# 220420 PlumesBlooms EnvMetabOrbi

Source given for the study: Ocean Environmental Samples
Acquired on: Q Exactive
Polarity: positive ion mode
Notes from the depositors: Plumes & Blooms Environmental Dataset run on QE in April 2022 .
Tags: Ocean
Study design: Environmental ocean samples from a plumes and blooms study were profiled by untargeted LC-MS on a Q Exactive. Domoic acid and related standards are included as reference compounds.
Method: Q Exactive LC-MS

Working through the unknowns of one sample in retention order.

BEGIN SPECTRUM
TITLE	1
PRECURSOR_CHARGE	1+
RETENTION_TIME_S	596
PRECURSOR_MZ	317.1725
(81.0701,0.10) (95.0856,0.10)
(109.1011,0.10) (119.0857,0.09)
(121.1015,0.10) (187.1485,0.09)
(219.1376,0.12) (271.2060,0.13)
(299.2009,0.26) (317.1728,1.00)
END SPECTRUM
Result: Small ions: 121.1015 C9H13+, 119.0857 C9H11+, 109.1011 C8H13+, 95.0856 C7H11+, 81.0701 C6H9+. No formula scored well. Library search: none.

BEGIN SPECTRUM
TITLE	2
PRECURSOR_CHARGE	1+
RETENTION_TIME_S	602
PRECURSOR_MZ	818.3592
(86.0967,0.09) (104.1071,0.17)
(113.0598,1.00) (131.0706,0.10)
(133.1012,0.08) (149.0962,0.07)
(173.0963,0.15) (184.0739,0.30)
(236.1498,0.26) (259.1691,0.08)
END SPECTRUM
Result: Small ions: 149.0962 C10H13O+, 133.1012 C10H13+, 131.0706 C6H11O3+, 113.0598 C6H9O2+, 104.1071 C5H14NO+, 86.0967 C5H12N+. Commonly read as 104.1071 (choline), though other structures fit. No formula scored well. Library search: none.

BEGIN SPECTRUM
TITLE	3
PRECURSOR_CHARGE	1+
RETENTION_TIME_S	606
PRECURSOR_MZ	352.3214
(81.0702,0.77)(C6H9+) (83.0858,0.21)(C6H11+)
(89.0599,0.28) (95.0857,0.90)(C7H11+)
(109.1013,0.56)(C8H13+) (121.1014,0.20)(C9H13+)
(123.1169,0.30)(C9H15+) (195.1226,0.22)
(233.1538,0.66) (335.2952,1.00)(C22H39O2+ (NH3 lost))
END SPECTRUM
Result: A weak lead: FA 22:3, C22H38O2, [M+NH4]+.
